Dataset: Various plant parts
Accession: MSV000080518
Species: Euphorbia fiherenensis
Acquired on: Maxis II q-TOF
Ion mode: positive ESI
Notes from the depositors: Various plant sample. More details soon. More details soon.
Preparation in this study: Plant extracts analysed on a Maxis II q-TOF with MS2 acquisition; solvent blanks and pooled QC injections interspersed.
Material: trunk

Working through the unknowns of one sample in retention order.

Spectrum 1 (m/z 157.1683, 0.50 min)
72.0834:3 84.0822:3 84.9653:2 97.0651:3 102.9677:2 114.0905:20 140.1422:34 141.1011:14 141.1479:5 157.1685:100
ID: Precursor loses NH3 to 140.1422. By mass alone: 140.1422 C9H18N+. No confident formula. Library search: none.

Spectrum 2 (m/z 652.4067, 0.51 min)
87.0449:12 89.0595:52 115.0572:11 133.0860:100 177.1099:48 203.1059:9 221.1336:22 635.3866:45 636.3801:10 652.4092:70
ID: [M+NH4]+ of C28H58O15, probably HO-PEG14-OH, OCCOCCOCCOCCOCCOCCOCCOCCOCCOCCOCCOCCOCCOCCO. Class: Organooxygen compounds. Estimated probability 0.83.
Fragment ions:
- 652.4092 precursor
- 636.3801 C27H58NO15+ loss of CH4
- 635.3866 C28H59O15+ loss of NH3
- 221.1336 C17H17+
- 203.1059 C13H15O2+
- 177.1099 C8H17O4+ from *CCOCCOCCOCCO
- 133.0860 C6H13O3+ from *CCOCCOCCO
- 89.0595 C4H9O2+ from *CCOCCO
- 87.0449 C4H7O2+
Ranked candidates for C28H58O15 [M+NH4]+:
- 83% HO-PEG14-OH, OCCOCCOCCOCCOCCOCCOCCOCCOCCOCCOCCOCCOCCOCCO
- 17% not listed

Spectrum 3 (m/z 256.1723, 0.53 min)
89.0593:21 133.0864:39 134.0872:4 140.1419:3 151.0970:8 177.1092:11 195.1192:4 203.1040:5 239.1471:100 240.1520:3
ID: [M+NH4]+ of C10H22O6, probably pentaethylene glycol, OCCOCCOCCOCCOCCO. Class: Organooxygen compounds. Estimated probability 0.89.
Fragment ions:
- 239.1471 C10H23O6+ loss of NH3
- 151.0970 C6H15O4+ from *OCCOCCOCCO
- 133.0864 C6H13O3+ from *CCOCCOCCO
- 89.0593 C4H9O2+ from *CCOCCO
Ranked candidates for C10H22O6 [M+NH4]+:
- 89% pentaethylene glycol, OCCOCCOCCOCCOCCO
- 11% not listed

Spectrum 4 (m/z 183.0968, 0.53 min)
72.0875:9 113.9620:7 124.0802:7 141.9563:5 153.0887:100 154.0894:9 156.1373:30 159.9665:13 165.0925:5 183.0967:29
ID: Best ion formula, uncertain: C8H16NaO3+. Another ion of the same compound would help confirm this. Estimated probability 0.62.
Fragment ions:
- 183.0967 precursor
- 153.0887 C7H14NaO2+ loss of CH2O

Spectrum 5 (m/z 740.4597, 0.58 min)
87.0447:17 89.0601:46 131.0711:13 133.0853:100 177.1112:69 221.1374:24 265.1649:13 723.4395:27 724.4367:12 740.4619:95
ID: Tentatively HO-PEG16-OH, OCCOCCOCCOCCOCCOCCOCCOCCOCCOCCOCCOCCOCCOCCOCCOCCO (C32H66O17, [M+NH4]+). Class: Organooxygen compounds. Estimated probability 0.67.
Fragment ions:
- 740.4619 precursor
- 724.4367 C31H66NO17+ loss of CH4
- 723.4395 C32H67O17+ loss of NH3
- 265.1649 C12H25O6+
- 221.1374 C10H21O5+
- 177.1112 C8H17O4+
- 133.0853 C6H13O3+
- 131.0711 C6H11O3+
- 89.0601 C4H9O2+
- 87.0447 C4H7O2+
Ranked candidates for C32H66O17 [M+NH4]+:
- 67% HO-PEG16-OH, OCCOCCOCCOCCOCCOCCOCCOCCOCCOCCOCCOCCOCCOCCOCCOCCO
- 33% not listed

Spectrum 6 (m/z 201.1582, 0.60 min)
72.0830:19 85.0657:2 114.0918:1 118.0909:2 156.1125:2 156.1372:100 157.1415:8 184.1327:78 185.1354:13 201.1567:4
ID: Ion C10H21N2O2+, likely [M+H]+ of C10H20N2O2; structure open. Estimated probability 0.75.
Fragment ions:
- 184.1327 C10H18NO2+ loss of NH3
- 156.1372 C9H18NO+ loss of CH3NO
Ranked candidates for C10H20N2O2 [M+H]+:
- 7% 3-methyl-2-(pentanoylamino)butanamide, CCCCC(=O)NC(C(N)=O)C(C)C
- 7% 2-(2,2-dimethylpropanoylamino)-3-methylbutanamide, CC(C)C(NC(=O)C(C)(C)C)C(N)=O
- 4% 3-methyl-2-(3-methylbutanoylamino)butanamide, CC(C)CC(=O)NC(C(N)=O)C(C)C
- 82% not listed

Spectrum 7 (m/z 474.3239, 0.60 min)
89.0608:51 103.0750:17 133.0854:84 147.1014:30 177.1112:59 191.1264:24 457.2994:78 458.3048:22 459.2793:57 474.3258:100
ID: Precursor loses NH3 to 457.2994. By mass alone: 89.0608 C4H9O2+. Often a marker: 89.0608 (polyethylene glycol unit); isomers are possible. No confident formula. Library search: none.

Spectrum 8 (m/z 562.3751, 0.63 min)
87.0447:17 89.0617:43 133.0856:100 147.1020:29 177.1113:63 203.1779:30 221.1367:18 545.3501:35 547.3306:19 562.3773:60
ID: Precursor loses NH3 to 545.3501. By mass alone: 87.0447 C4H7O2+. No confident formula. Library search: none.

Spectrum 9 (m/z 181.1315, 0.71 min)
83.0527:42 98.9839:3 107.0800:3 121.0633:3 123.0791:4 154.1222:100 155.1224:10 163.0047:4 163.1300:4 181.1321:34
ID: Ion C10H17N2O+, likely [M+H]+ of C10H16N2O; structure open. Estimated probability 0.85.
Fragment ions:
- 181.1321 precursor
- 154.1222 C9H16NO+ loss of HCN
- 123.0791 C8H11O+ loss of C2H6N2
Ranked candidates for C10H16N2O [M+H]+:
- 14% Rilmenidine, C1COC(NC(C2CC2)C2CC2)=N1
- 86% not listed

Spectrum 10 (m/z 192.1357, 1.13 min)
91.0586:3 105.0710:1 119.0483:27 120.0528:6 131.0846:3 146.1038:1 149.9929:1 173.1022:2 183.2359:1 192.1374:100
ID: Ion formula C12H18NO+; adduct and structure open. Class: Benzene and substituted derivatives. This scan alone may not settle the call. Estimated probability 0.95.
Fragment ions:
- 192.1374 precursor
- 131.0846 C10H11+ loss of C2H7NO
- 119.0483 C8H7O+ loss of C4H11N
- 105.0710 C8H9+ loss of C4H9NO

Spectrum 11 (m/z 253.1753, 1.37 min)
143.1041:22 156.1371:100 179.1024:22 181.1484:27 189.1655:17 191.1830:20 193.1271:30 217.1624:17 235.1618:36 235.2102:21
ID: No confident formula. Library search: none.

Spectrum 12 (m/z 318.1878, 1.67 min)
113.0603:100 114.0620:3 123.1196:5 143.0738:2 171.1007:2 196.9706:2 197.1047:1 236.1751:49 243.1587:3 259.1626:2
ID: Formula candidates: C15H28NO6+ 0.15. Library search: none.

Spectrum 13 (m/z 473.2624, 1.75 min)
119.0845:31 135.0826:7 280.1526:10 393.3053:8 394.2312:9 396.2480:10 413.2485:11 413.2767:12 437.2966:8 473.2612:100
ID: Precursor loses SO3 to 393.3053. No confident formula. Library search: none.

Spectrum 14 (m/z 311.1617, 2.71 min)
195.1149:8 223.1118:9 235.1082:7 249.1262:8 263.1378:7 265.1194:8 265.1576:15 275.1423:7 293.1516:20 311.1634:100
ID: Best ion formula, uncertain: C20H23O3+. This scan alone may not settle the call. Estimated probability 0.61.
Fragment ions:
- 311.1634 precursor
- 293.1516 C20H21O2+ loss of H2O
- 275.1423 C20H19O+ loss of 2 H2O
- 265.1576 C19H21O+ loss of CH2O2
- 265.1194 C18H17O2+ loss of C2H6O
- 249.1262 C18H17O+ loss of C2H6O2
- 223.1118 C16H15O+ loss of C4H8O2
- 195.1149 C15H15+

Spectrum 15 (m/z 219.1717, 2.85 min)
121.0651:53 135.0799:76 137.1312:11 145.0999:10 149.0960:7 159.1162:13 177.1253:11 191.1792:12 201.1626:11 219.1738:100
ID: Ion C15H23O+, likely [M+H]+ of C15H22O; structure open. Estimated probability 0.71.
Fragment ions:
- 219.1738 precursor
- 201.1626 C15H21+ loss of H2O
- 191.1792 C14H23+ loss of CO
- 177.1253 C12H17O+ loss of C3H6
- 159.1162 C12H15+ loss of C3H8O
- 149.0960 C10H13O+ loss of C5H10
- 145.0999 C11H13+ loss of C4H10O
- 137.1312 C10H17+ loss of C5H6O
- 135.0799 C9H11O+ loss of C6H12
- 121.0651 C8H9O+ loss of C7H14

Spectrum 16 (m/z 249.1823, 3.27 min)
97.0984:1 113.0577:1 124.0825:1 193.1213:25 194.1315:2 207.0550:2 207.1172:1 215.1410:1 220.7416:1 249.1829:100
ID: [M+H]+ of C16H24O2, probably 3',5'-Bis(tert-butyl)-4'-hydroxyacetophenone, CC(=O)c1cc(C(C)(C)C)c(O)c(C(C)(C)C)c1. This scan alone may not settle the call. Estimated probability 0.76.
Fragment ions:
- 249.1829 precursor
- 193.1213 C12H17O2+ from *c1cc(C(C)=O)cc(C(C)(C)C)c1O
Ranked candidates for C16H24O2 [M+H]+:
- 76% 3',5'-Bis(tert-butyl)-4'-hydroxyacetophenone, CC(=O)c1cc(C(C)(C)C)c(O)c(C(C)(C)C)c1
- 3% 1-(3,5-dibutyl-4-hydroxyphenyl)ethanone, CCCCc1cc(C(C)=O)cc(CCCC)c1O
- 21% not listed

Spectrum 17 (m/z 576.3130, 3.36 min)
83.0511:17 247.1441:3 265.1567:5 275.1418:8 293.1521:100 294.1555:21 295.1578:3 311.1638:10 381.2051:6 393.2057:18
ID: [M+NH4]+ of C31H42O9; a weak lead is CC=C(C)C(=O)OCC1(C)C2C3C=C(COC(C)=O)CC4(O)C(=O)C(C)=CC4C3(O)C(C)CC21OC(=O)C(C)C or something close to it. Class: Prenol lipids. Estimated probability 0.51.
Fragment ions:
- 381.2051 C24H29O4+
- 311.1638 C20H23O3+
- 293.1521 C20H21O2+
- 275.1418 C20H19O+
- 265.1567 C19H21O+
Ranked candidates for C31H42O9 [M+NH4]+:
- 18% CC=C(C)C(=O)OCC1(C)C2C3C=C(COC(C)=O)CC4(O)C(=O)C(C)=CC4C3(O)C(C)CC21OC(=O)C(C)C
- 11% CC=C(C)C(=O)OC12CC(C)C3(O)C(C=C(COC(C)=O)CC4(O)C(=O)C(C)=CC43)C1C2(C)COC(=O)C(C)C
- 71% not listed

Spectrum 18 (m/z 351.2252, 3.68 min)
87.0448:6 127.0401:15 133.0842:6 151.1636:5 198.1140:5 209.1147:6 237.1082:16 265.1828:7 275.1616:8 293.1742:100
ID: Best ion formula, uncertain: C19H31N2O4+. Another ion of the same compound would help confirm this. Estimated probability 0.51.
Fragment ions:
- 293.1742 C17H25O4+ loss of C2H6N2
- 275.1616 C17H23O3+ loss of C2H8N2O
- 209.1147 C12H17O3+
- 198.1140 C10H16NO3+
- 127.0401 C6H7O3+
- 87.0448 C4H7O2+

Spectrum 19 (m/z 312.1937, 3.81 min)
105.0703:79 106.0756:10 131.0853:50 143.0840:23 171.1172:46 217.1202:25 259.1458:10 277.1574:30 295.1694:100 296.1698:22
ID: Precursor loses H2O + NH3 to 277.1574. Formula candidates: C20H26NO2+ 0.77; C18H27NNaO2+ 0.09. Top candidate: [M+H]+ of C20H25NO2. If C20H26NO2+: fragment formulas: 295.1694 C20H23O2+, 277.1574 C20H21O+, 259.1458 C20H19+, 217.1202 C14H17O2+, 171.1172 C13H15+, 143.0840 C11H11+, 131.0853 C10H11+, 105.0703 C8H9+. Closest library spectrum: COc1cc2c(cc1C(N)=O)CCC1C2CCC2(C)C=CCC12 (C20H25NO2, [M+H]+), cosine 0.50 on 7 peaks; too weak to name it.

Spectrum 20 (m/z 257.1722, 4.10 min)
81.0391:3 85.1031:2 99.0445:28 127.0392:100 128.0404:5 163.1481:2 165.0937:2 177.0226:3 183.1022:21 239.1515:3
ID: Best ion formula, uncertain: C14H25O4+. Estimated probability 0.67.
Fragment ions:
- 183.1022 C10H15O3+ loss of C4H10O
- 127.0392 C6H7O3+
- 99.0445 C5H7O2+

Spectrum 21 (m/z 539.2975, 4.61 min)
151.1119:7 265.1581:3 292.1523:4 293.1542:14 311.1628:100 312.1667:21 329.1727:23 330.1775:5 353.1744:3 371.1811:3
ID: Best ion formula, uncertain: C30H44NaO7+. Another ion of the same compound would help confirm this. Estimated probability 0.66.
Fragment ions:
- 293.1542 C20H21O2+
- 151.1119 C10H15O+

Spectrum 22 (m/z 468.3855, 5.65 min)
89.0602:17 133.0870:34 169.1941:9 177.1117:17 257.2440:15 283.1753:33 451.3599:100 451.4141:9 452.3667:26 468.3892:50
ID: [M+NH4]+ of C24H50O7; a weak lead is Hexaethylene glycol monododecyl ether, CCCCCCCCCCCCOCCOCCOCCOCCOCCOCCO or something close to it. Class: Organooxygen compounds. Estimated probability 0.52.
Fragment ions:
- 468.3892 precursor
- 451.3599 C24H51O7+ loss of NH3
- 283.1753 C12H27O7+
- 257.2440 C16H33O2+
- 169.1941 C12H25+
Ranked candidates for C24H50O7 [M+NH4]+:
- 40% Hexaethylene glycol monododecyl ether, CCCCCCCCCCCCOCCOCCOCCOCCOCCOCCO
- 60% not listed

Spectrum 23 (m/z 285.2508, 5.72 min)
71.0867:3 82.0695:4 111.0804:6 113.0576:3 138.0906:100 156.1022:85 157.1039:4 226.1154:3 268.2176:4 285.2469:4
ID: Ion C16H33N2O2+, likely [M+NH4]+ of C16H29NO2; structure open. This scan alone may not settle the call. Estimated probability 0.87.
Fragment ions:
- 156.1022 C8H14NO2+
- 138.0906 C8H12NO+
- 111.0804 C7H11O+
Ranked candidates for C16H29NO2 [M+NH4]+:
- 12% CCCCCCCCOC(=O)CCCCCCC#N (in silico)
- 5% CCCCC(CC)COC(=O)CCCCCCC#N (in silico)
- 83% not listed

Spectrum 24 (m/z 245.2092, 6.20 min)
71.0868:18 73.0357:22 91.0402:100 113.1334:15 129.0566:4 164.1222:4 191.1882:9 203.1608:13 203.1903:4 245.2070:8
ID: Precursor loses C3H6 to 203.1608. By mass alone: 113.1334 C8H17+. Formula candidates: C14H29O3+ 0.24. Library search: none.

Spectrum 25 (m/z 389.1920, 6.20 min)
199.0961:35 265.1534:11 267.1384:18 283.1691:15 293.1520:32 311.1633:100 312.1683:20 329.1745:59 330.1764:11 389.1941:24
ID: Ion C22H29O6+, likely [M+H]+ of C22H28O6; structure open. Class: Prenol lipids. Estimated probability 0.90.
Fragment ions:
- 389.1941 precursor
- 329.1745 C20H25O4+ loss of C2H4O2
- 311.1633 C20H23O3+ loss of C2H6O3
- 293.1520 C20H21O2+ loss of C2H8O4
- 283.1691 C19H23O2+
- 267.1384 C18H19O2+
- 199.0961 C10H15O4+

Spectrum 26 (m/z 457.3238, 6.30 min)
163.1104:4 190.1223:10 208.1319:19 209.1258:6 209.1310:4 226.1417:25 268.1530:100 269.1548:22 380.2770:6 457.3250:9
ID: Ion C24H45N2O6+, likely [M+NH4]+ of C24H41NO6; structure open. Estimated probability 0.81.
Fragment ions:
- 457.3250 precursor
- 380.2770 C22H38NO4+ loss of C2H7NO2
- 268.1530 C14H22NO4+
- 226.1417 C12H20NO3+
- 209.1310 C16H17+
- 208.1319 C12H18NO2+
- 190.1223 C12H16NO+
- 163.1104 C11H15O+

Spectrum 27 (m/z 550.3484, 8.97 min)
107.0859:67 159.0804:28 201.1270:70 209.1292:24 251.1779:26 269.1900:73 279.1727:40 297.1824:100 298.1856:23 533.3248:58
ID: Precursor loses NH3 to 533.3248. Formula candidates: C29H48N3O7+ 0.60. If C29H48N3O7+: fragments: 533.3248 C29H45N2O7+, 269.1900 C19H25O+, 209.1292 C11H17N2O2+, 201.1270 C14H17O+, 159.0804 C11H11O+, 107.0859 C8H11+. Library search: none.

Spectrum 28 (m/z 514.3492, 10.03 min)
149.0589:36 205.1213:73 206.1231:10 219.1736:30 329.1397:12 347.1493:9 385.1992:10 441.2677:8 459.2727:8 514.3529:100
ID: Ion C31H48NO5+, likely [M+NH4]+ of C31H44O5; structure open. Estimated probability 0.84.
Fragment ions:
- 514.3529 precursor
- 441.2677 C27H37O5+ loss of C4H11N
- 385.1992 C23H29O5+
- 329.1397 C19H21O5+
- 219.1736 C15H23O+
- 205.1213 C13H17O2+
- 149.0589 C9H9O2+
Ranked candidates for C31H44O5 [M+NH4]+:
- 14% Cc1cc(CCC(=O)O)cc(C(C)(C)C)c1OC(=O)CCc1cc(C(C)(C)C)c(O)c(C(C)(C)C)c1
- 86% not listed

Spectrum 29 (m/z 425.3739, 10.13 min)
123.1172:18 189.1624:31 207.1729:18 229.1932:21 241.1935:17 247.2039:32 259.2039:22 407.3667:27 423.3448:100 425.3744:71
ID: Best ion formula, uncertain: C30H49O+. Possibly formed in the source. Estimated probability 0.53.
Fragment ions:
- 425.3744 precursor
- 407.3667 C30H47+ loss of H2O
- 259.2039 C18H27O+
- 247.2039 C17H27O+
- 241.1935 C18H25+
- 229.1932 C17H25+
- 207.1729 C14H23O+
- 189.1624 C14H21+
- 123.1172 C9H15+

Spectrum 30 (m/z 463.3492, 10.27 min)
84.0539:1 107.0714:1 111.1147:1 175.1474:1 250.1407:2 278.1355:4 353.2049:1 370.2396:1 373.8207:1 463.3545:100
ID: Best ion formula, uncertain: C30H48NaO2+. Another ion of the same compound would help confirm this.
